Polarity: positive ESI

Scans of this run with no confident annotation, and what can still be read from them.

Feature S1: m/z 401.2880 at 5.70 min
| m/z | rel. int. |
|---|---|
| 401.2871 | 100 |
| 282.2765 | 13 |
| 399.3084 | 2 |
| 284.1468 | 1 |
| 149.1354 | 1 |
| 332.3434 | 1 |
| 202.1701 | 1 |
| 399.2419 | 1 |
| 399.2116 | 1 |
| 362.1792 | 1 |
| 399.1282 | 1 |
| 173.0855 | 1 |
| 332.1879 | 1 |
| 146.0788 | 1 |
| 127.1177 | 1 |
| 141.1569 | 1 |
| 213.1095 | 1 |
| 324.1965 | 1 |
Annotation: Best ion formula, uncertain: C20H42NaO6+. Another ion of the same compound would help confirm this.

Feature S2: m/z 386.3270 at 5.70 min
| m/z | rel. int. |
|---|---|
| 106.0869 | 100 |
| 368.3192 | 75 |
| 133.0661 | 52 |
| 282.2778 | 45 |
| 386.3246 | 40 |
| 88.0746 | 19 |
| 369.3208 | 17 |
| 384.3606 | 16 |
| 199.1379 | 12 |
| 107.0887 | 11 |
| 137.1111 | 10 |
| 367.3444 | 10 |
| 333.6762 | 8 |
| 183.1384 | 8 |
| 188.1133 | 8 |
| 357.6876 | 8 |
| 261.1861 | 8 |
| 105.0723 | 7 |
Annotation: Composition C22H44NO4+; not identified further.

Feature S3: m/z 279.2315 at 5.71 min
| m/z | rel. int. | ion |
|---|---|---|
| 279.2320 | 100 | precursor |
| 95.0853 | 67 | C7H11+ |
| 81.0698 | 49 | C6H9+ |
| 109.1010 | 26 | C8H13+ |
| 137.1354 | 23 |  |
| 123.1162 | 23 | C9H15+ |
| 151.1472 | 18 | C11H19+ |
| 223.1723 | 16 |  |
| 181.1220 | 10 | C11H17O2+ (C7H14 lost) |
| 209.1544 | 9 | C13H21O2+ (C5H10 lost) |
| 79.0531 | 9 |  |
| 107.0843 | 8 |  |
| 131.0881 | 8 |  |
| 135.1166 | 8 | C10H15+ |
| 164.1121 | 8 |  |
| 173.1281 | 8 |  |
| 93.0675 | 8 |  |
| 244.2119 | 7 |  |
Annotation: Composition C18H31O2+; not identified further. A better scan would help confirm this. Estimated probability 0.98.

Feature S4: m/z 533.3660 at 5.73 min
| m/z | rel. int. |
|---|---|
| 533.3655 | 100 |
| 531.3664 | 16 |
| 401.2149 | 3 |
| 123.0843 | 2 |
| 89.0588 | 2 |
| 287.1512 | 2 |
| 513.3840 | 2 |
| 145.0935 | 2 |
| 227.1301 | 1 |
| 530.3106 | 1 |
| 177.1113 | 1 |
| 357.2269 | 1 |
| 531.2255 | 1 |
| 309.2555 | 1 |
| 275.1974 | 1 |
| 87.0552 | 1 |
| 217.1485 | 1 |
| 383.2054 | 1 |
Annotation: Best ion formula, uncertain: C26H54NaO9+. Another ion of the same compound would help confirm this.

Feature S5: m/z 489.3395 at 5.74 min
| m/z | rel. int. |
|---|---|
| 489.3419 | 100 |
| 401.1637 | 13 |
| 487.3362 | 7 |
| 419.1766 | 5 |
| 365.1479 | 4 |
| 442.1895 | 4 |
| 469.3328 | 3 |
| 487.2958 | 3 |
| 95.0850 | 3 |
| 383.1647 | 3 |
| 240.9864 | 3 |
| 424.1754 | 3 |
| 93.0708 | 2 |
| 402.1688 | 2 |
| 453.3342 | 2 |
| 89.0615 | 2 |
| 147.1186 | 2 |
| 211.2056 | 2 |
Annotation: Composition C24H50NaO8+; not identified further. Another ion of the same compound would help confirm this.

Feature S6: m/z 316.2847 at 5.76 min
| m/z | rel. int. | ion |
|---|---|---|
| 106.0865 | 100 | C4H12NO2+ |
| 316.2843 | 89 | precursor |
| 88.0751 | 44 | C4H10NO+ |
| 255.2313 | 30 | C16H31O2+ (C2H7NO lost) |
| 298.2734 | 8 | C18H36NO2+ (H2O lost) |
| 256.2343 | 5 |  |
| 109.1004 | 5 | C8H13+ |
| 107.0893 | 4 |  |
Annotation: [M+H]+ of C18H37NO3; probably N,N-bis(2-hydroxyethyl)tetradecanamide, CCCCCCCCCCCCCC(=O)N(CCO)CCO or a near isomer. Likely class: Fatty Acyls. Estimated probability 0.72.
Candidates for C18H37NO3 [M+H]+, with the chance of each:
  N,N-bis(2-hydroxyethyl)tetradecanamide, CCCCCCCCCCCCCC(=O)N(CCO)CCO (0.72)
  none of these (0.28)

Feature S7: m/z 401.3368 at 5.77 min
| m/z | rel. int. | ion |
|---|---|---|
| 282.2785 | 100 | C18H36NO+ |
| 401.3393 | 63 | precursor |
| 283.2819 | 19 |  |
| 399.2511 | 5 |  |
| 365.2834 | 4 |  |
| 341.2349 | 3 |  |
| 144.0936 | 3 |  |
Annotation: Likely formula C22H44N2O4 ([M+H]+, ion C22H45N2O4+). A better scan would help confirm this. Estimated probability 0.82.
Candidates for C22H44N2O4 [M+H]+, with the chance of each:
  CCCCCCCCCCCCCCCC(=O)NCCN(CCO)CC(=O)O (0.42)
  none of these (0.58)

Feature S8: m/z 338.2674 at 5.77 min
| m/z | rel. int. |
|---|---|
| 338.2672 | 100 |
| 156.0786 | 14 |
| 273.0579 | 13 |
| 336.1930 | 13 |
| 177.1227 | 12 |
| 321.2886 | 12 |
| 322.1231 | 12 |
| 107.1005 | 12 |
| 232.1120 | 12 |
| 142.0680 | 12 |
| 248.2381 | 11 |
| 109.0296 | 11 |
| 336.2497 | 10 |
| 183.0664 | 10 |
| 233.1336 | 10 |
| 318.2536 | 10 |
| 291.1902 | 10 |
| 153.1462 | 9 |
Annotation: Composition C18H37NNaO3+; not identified further. Another ion of the same compound would help confirm this.

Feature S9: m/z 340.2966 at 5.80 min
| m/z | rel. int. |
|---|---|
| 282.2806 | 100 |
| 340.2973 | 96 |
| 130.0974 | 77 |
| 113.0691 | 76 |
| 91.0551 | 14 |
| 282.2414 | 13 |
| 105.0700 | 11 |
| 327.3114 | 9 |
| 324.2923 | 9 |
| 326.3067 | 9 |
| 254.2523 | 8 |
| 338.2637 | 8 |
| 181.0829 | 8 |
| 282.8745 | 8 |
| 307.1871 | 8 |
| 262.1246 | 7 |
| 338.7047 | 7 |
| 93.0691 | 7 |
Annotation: Best ion formula, uncertain: C19H38N3O2+. A better scan would help confirm this.

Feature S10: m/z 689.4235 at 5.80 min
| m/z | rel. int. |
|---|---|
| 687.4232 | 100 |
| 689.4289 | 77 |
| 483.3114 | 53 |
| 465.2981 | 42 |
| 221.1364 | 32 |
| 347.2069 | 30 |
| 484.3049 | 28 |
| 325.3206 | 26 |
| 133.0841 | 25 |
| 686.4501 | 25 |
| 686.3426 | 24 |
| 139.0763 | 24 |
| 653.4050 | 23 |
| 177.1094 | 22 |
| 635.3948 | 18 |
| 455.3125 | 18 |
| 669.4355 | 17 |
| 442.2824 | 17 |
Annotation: Best ion formula, uncertain: C39H61O10+. A better scan would help confirm this.

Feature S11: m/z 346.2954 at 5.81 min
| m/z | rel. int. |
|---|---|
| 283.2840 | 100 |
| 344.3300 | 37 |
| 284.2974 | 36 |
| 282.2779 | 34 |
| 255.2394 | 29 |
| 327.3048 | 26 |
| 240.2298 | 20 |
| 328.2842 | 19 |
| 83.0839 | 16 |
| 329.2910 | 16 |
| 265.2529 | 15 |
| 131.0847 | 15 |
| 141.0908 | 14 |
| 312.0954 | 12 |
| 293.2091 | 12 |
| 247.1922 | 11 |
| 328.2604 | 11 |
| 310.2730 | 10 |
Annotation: Best ion formula, uncertain: C19H40NO4+.

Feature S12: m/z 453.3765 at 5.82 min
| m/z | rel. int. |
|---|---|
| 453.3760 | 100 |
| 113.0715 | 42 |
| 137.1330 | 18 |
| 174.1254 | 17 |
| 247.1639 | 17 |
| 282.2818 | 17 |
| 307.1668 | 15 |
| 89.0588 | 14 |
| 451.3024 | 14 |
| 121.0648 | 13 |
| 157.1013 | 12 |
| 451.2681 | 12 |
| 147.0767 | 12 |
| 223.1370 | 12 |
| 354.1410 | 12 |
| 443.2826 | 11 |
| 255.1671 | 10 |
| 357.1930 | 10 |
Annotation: Small ions: 157.1013 C12H13+, 147.0767 C5H11N2O3+, 121.0648 C8H9O+.

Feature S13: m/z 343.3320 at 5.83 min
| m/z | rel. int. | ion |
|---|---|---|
| 282.2791 | 100 | C18H36NO+ (C2H7NO lost) |
| 343.3328 | 64 | precursor |
| 283.2827 | 18 |  |
| 326.3084 | 13 |  |
Annotation: Composition C20H43N2O2+; not identified further. A better scan would help confirm this. Estimated probability 0.93.

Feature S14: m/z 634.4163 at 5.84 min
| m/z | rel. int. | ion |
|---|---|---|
| 454.3530 | 100 | C26H48NO5+ |
| 154.0860 | 43 | C8H12NO2+ |
| 472.3623 | 32 | C25H47N5NaO2+ |
| 455.3587 | 26 |  |
| 142.0869 | 23 | C7H12NO2+ |
| 616.3999 | 13 |  |
| 632.4312 | 13 |  |
| 89.0609 | 12 |  |
| 473.3688 | 12 | C24H49N4O5+ |
| 631.3768 | 11 |  |
| 456.3562 | 9 |  |
| 613.3632 | 8 |  |
| 424.3363 | 6 |  |
| 626.4109 | 6 |  |
| 137.0612 | 6 |  |
| 617.4165 | 5 |  |
| 155.0969 | 5 |  |
| 343.3305 | 5 |  |
Annotation: Best ion formula, uncertain: C31H57N5NaO7+. Another ion of the same compound would help confirm this. Estimated probability 0.57.

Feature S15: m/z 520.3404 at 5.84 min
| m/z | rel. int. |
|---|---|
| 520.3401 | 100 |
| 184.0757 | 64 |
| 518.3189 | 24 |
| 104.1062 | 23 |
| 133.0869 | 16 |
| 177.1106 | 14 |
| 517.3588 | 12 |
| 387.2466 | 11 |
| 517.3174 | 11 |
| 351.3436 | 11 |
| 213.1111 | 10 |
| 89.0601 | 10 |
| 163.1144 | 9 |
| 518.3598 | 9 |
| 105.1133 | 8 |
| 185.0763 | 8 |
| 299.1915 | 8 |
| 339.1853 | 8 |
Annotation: Likely formula C26H50NO7P ([M+H]+, ion C26H51NO7P+).

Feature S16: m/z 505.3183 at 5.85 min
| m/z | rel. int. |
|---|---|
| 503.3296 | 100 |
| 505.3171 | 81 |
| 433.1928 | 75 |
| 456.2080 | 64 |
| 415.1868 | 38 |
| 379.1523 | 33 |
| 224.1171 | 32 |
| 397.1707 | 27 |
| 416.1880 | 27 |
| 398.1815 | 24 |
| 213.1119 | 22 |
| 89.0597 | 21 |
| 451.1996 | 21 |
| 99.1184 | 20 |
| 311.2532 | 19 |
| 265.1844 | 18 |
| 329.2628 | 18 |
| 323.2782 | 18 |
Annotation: Small ions: 89.0597 C4H9O2+. Often a marker: 89.0597 (polyethylene glycol unit); isomers are possible.

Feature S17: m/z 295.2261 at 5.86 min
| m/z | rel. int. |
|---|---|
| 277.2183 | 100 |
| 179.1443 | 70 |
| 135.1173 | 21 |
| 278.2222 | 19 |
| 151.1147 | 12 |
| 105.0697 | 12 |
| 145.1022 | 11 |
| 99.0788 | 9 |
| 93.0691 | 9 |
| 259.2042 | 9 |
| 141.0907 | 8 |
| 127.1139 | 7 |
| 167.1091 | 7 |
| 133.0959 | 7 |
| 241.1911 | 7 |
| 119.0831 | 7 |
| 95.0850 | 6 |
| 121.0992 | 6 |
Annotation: Composition C18H31O3+; not identified further. A better scan would help confirm this.

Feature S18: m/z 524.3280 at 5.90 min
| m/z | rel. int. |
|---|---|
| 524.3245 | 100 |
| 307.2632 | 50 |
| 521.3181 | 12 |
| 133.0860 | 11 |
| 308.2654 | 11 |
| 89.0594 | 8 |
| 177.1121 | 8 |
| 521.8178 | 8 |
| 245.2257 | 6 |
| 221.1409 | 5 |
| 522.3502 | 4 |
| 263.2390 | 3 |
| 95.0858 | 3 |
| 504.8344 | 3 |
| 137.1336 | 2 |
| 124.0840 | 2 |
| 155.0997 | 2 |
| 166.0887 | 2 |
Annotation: Small ions: 95.0858 C7H11+, 89.0594 C4H9O2+. Often a marker: 89.0594 (polyethylene glycol unit); isomers are possible.

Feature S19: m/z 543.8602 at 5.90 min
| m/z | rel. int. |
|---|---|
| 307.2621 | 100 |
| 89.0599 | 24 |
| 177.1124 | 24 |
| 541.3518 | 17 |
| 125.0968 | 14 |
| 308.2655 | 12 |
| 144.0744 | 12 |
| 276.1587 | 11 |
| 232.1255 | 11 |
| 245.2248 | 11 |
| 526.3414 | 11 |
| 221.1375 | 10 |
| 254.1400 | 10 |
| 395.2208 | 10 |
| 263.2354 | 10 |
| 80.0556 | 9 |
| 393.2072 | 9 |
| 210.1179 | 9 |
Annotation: Small ions: 89.0599 C4H9O2+. Often a marker: 89.0599 (polyethylene glycol unit); isomers are possible.

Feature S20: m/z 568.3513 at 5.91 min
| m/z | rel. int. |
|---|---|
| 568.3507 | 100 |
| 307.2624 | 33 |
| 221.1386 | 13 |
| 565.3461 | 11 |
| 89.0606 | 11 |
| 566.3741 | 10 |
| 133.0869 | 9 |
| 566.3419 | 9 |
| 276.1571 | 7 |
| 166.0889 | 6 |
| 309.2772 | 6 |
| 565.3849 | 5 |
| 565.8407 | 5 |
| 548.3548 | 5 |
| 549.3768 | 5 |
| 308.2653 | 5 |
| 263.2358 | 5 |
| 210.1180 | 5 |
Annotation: No annotation.

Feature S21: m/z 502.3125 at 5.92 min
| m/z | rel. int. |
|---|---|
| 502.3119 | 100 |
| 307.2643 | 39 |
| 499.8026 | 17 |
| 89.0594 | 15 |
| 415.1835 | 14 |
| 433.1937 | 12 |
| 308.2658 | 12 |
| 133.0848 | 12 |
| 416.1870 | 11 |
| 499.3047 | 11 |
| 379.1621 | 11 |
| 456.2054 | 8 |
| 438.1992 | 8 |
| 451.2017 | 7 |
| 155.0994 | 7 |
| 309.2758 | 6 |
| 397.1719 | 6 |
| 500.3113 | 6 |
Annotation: Best ion formula, uncertain: C27H45NNaO6+. A better scan would help confirm this.

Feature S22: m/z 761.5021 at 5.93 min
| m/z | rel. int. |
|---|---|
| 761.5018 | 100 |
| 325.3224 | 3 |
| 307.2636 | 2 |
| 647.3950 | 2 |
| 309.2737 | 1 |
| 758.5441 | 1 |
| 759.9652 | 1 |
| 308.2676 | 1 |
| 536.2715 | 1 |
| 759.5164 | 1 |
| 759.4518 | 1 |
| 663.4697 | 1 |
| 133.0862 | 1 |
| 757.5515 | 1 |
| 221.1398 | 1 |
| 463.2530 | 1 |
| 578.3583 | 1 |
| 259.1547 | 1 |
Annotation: Unassigned.

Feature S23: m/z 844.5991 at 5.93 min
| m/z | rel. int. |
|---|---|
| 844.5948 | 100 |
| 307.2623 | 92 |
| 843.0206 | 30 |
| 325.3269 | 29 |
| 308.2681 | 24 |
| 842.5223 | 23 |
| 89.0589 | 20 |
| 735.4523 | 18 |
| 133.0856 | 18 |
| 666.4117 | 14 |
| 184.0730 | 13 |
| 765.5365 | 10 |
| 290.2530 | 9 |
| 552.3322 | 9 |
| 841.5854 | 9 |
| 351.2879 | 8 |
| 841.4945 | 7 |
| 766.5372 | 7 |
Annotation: Not annotated.

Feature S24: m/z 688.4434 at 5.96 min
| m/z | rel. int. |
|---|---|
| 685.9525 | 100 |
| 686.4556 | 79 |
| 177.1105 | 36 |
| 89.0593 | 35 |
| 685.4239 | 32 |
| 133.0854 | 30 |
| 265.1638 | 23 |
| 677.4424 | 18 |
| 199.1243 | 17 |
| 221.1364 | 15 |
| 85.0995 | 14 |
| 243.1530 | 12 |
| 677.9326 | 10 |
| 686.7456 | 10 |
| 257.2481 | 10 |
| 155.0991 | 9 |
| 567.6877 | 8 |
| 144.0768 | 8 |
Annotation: Small ions: 144.0768 C5H10N3O2+, 89.0593 C4H9O2+. Often a marker: 89.0593 (polyethylene glycol unit); isomers are possible.

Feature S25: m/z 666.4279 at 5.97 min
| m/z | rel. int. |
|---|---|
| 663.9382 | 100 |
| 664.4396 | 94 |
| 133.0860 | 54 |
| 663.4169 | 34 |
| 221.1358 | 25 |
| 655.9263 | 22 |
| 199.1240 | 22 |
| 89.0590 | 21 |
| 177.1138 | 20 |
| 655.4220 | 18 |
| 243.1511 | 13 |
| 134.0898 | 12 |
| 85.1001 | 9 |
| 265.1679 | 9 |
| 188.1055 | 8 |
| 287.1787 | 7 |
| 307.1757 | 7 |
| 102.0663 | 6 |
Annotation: Small ions: 102.0663 C3H8N3O+.
